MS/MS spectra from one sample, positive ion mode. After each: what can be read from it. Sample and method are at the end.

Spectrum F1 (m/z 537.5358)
mass=94.9960, height=1.8
mass=218.0706, height=2.0
mass=258.9922, height=2.3
mass=281.2948, height=29.6 C18H37N2+
mass=282.2785, height=100.0 C18H36NO+
mass=283.2816, height=11.9
mass=299.3050, height=24.6 C18H39N2O+
mass=537.5372, height=7.1 C34H69N2O2+ precursor
What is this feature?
Tentatively N-[2-(hexadecanoylamino)ethyl]hexadecanamide, CCCCCCCCCCCCCCCC(=O)NCCNC(=O)CCCCCCCCCCCCCCC or a related isomer (C34H68N2O2, [M+H]+). Retention 8.1 min.
Structure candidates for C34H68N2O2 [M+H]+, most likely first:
N-[2-(hexadecanoylamino)ethyl]hexadecanamide, CCCCCCCCCCCCCCCC(=O)NCCNC(=O)CCCCCCCCCCCCCCC, p=0.68
something else, p=0.32

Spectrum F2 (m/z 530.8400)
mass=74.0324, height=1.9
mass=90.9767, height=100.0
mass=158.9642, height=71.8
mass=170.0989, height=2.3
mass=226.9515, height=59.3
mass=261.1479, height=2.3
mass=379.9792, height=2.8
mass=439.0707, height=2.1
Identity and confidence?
Probably not a sample metabolite as such: salt cluster ion, C5H9O12Cl2Na7K+. Retention 8.1 min.

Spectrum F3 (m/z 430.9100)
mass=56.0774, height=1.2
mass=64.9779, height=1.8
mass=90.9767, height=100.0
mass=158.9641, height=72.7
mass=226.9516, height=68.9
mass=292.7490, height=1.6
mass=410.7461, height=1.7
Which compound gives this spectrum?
Likely inorganic or metal-containing ion. Retention 8.1 min.

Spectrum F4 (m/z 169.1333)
mass=59.0608, height=83.0 C2H7N2+
mass=60.0448, height=13.6 C2H6NO+
mass=68.0500, height=24.5 C4H6N+
mass=69.0702, height=29.2 C5H9+
mass=70.0655, height=17.0 C4H8N+
mass=83.0604, height=26.9 C4H7N2+
mass=84.0558, height=38.6
mass=84.0808, height=13.0 C5H10N+
mass=85.0762, height=19.5 C4H9N2+
mass=86.0601, height=15.6 C4H8NO+
mass=86.0965, height=24.3 C5H12N+
mass=109.0761, height=80.1 C6H9N2+
mass=110.0602, height=20.0 C6H8NO+
mass=110.0965, height=77.6 C7H12N+
mass=111.0802, height=13.9 C7H11O+
mass=111.0918, height=43.7 C6H11N2+
mass=123.0917, height=13.8 C7H11N2+
mass=126.0660, height=21.9
mass=126.0769, height=25.9
mass=126.1026, height=67.7
mass=127.0864, height=32.4 C6H11N2O+
mass=127.0976, height=18.6
mass=127.1230, height=82.7 C7H15N2+
mass=128.0815, height=15.8
mass=128.1076, height=17.4 C7H14NO+
mass=150.0664, height=37.9
mass=150.1021, height=14.4
mass=169.1333, height=100.0 C9H17N2O+ precursor
Annotation?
Ion C9H17N2O+, likely [M+H]+ of C9H16N2O; structure open. Retention 8.2 min.

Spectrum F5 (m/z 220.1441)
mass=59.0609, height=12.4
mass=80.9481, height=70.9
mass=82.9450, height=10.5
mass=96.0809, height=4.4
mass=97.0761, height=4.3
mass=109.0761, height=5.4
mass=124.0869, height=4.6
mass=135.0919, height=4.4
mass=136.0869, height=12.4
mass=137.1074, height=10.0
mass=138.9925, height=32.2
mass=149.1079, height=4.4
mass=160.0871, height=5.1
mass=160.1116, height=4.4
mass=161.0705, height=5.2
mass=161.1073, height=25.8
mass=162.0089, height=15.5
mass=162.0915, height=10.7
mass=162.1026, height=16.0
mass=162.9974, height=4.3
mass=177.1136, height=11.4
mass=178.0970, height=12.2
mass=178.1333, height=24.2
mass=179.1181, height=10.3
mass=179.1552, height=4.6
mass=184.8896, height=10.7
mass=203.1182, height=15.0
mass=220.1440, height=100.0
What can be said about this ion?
Ion formula probably C12H18N3O+. Retention 8.2 min.

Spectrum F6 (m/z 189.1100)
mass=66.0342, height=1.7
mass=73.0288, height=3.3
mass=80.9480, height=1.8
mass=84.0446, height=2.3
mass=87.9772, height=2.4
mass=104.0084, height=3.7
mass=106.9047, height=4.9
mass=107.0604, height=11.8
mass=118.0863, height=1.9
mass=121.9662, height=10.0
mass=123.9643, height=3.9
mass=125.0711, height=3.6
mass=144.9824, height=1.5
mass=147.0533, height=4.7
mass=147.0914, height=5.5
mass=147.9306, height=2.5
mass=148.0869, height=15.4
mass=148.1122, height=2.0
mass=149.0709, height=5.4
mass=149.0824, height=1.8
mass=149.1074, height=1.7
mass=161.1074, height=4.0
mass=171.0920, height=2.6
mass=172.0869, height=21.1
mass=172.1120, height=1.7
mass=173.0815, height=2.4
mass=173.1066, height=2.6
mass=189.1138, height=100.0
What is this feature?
Fragments with one fitting formula: 118.0863 C5H12NO2+, 107.0604 C6H7N2+, 66.0342 C4H4N+. No confident formula. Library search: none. Retention 8.2 min.

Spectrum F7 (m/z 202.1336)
mass=59.0609, height=6.4 C2H7N2+
mass=86.0967, height=1.3 C5H12N+
mass=101.0597, height=3.6
mass=101.0709, height=1.4
mass=109.0759, height=1.2 C6H9N2+
mass=120.9661, height=3.5
mass=121.0763, height=4.3 C7H9N2+
mass=128.1433, height=11.1
mass=143.9825, height=6.0
mass=144.0811, height=1.0 C10H10N+
mass=148.0871, height=1.4 C8H10N3+
mass=159.0919, height=1.1 C10H11N2+
mass=160.0870, height=3.2 C9H10N3+
mass=161.0092, height=1.2
mass=161.0703, height=1.2
mass=161.0822, height=2.3
mass=161.0946, height=1.8 C9H11N3+•
mass=161.1068, height=7.2 C10H13N2+
mass=161.9929, height=13.6
mass=162.1027, height=4.1 C9H12N3+
mass=162.1151, height=2.4 C10H14N2+•
mass=163.0864, height=1.4
mass=174.1023, height=2.5 C10H12N3+
mass=175.1228, height=5.5 C11H15N2+
mass=179.0068, height=1.5
mass=185.1069, height=6.7 C12H13N2+
mass=186.1021, height=5.6 C11H12N3+
mass=202.1340, height=100.0 C12H16N3+ precursor
Annotation?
Ion formula probably C12H16N3+. This scan alone may not settle the call. Retention 8.2 min.

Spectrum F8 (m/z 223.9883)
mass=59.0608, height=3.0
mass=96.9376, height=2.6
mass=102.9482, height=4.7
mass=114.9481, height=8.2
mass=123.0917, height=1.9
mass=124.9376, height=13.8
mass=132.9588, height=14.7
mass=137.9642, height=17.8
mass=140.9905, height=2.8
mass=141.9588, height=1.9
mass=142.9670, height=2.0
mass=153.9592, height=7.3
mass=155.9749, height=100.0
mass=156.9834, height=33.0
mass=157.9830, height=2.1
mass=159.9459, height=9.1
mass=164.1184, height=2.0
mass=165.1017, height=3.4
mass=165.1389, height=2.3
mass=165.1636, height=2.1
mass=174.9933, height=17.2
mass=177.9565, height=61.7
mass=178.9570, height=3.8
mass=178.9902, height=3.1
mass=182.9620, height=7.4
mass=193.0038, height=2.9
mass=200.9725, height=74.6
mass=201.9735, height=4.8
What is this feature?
Likely inorganic or metal-containing ion. Retention 8.2 min.

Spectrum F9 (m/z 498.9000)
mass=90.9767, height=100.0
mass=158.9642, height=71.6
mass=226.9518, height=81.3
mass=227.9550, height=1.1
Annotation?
Probably not a sample metabolite as such: salt cluster ion, C7H3O10F6Na6+. Retention 8.2 min.

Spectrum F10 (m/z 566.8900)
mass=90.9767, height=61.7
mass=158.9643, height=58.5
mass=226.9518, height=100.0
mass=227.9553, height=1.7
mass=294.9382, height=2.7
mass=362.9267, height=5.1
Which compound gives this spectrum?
Likely inorganic or metal-containing ion. Retention 8.2 min.

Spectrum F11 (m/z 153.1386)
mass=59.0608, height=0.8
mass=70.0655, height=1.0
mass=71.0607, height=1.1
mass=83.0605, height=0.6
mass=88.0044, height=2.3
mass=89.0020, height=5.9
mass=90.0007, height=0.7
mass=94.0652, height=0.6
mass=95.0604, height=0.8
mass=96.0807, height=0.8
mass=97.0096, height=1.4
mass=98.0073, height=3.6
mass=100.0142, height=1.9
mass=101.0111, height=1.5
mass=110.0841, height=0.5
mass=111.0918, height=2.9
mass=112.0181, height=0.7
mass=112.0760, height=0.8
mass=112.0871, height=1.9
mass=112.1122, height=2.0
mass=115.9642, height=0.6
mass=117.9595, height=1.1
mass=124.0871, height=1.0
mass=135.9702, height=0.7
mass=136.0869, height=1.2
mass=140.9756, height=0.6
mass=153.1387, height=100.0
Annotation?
Ion formula probably C9H17N2+. Retention 8.2 min.

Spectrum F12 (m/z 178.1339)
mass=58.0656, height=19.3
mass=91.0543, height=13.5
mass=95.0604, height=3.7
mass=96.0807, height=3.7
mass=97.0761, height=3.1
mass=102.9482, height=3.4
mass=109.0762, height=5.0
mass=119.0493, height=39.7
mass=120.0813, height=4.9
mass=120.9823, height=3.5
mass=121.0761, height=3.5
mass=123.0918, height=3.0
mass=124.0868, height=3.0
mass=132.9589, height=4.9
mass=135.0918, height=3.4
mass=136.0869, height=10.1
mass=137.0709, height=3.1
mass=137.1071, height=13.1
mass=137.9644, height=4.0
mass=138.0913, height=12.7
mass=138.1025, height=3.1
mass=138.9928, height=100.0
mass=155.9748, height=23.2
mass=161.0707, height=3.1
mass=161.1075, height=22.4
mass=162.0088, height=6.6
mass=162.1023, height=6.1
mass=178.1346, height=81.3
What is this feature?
Ion formula probably C10H16N3+. This ion alone may not settle the call. Retention 8.2 min.

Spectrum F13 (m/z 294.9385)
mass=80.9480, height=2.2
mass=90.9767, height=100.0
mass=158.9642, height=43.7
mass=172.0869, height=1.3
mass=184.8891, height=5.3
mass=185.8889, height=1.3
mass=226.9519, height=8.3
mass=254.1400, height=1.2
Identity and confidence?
Likely inorganic or metal-containing ion. Retention 8.2 min.

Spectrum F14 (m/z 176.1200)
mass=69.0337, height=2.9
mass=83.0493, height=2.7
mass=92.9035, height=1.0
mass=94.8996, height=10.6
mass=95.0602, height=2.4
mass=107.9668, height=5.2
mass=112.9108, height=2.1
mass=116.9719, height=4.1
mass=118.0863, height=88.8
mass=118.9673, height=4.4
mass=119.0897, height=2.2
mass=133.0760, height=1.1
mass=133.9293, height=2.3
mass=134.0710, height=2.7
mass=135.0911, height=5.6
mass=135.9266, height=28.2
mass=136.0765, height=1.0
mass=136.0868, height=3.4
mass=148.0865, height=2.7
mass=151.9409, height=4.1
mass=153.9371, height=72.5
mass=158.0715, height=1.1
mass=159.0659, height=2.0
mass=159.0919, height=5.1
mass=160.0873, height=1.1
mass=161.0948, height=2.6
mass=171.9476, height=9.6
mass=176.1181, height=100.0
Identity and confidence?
Likely inorganic or metal-containing ion. This scan alone may not settle the call. Retention 8.2 min.

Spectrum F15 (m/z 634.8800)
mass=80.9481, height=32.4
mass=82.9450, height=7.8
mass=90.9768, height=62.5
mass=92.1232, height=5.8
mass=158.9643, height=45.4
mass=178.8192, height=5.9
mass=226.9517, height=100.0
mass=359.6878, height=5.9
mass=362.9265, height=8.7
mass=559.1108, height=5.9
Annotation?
Likely inorganic or metal-containing ion. Retention 8.2 min.

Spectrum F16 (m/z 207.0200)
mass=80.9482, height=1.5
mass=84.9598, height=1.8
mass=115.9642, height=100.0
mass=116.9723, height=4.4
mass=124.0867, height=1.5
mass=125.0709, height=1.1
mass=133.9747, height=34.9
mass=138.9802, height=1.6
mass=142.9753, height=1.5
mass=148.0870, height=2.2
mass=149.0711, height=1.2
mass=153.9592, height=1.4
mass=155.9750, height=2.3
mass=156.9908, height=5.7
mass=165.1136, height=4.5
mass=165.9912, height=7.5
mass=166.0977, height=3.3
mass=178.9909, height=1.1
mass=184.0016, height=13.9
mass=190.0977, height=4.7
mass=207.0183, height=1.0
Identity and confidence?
Likely inorganic or metal-containing ion. This scan alone may not settle the call. Retention 8.2 min.

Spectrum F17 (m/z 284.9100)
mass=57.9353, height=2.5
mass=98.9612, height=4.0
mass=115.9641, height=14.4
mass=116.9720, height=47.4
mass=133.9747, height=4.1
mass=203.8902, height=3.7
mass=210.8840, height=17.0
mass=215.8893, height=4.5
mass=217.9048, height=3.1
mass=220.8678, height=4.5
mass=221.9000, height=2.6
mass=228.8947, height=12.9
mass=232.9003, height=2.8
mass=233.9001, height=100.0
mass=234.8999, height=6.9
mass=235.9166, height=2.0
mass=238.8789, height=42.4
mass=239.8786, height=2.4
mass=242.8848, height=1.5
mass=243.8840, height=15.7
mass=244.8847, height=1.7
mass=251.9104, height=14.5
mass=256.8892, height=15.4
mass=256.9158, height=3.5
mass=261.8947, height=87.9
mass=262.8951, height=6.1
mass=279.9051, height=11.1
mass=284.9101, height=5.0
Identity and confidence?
Likely inorganic or metal-containing ion. Retention 8.2 min.

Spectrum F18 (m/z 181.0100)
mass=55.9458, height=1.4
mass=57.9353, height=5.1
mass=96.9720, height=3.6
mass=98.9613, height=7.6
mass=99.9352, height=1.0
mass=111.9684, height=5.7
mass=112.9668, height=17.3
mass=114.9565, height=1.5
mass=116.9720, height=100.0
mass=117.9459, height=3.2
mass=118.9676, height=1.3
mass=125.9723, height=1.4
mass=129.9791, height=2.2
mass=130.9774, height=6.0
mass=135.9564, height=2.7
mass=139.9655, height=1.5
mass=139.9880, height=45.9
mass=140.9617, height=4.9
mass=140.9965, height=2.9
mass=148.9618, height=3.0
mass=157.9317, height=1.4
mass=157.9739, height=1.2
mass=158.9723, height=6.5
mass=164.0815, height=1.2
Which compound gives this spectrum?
Likely inorganic or metal-containing ion. Retention 8.2 min.

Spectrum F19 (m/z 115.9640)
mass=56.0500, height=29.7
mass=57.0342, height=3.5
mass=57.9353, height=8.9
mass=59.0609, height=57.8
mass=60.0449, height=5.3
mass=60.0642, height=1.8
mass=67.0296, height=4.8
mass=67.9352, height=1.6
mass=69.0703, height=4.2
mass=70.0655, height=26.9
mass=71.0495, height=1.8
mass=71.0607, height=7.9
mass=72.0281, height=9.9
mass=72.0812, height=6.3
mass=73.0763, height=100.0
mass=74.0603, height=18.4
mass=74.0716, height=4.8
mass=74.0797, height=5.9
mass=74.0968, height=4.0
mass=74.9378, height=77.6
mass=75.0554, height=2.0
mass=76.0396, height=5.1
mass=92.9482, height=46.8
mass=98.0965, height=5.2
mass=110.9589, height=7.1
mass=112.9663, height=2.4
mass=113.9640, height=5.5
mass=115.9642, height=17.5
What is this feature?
Probably not a sample metabolite as such: nickel adduct ion, NiC2H4NO+. This scan alone may not settle the call. Retention 8.3 min.

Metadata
Source given for the study: environmental samples
MS platform: Q Exactive
Preparation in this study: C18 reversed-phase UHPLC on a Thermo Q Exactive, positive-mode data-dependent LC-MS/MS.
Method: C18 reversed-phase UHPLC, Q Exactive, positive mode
Dataset: EMP 500 Metabolomics
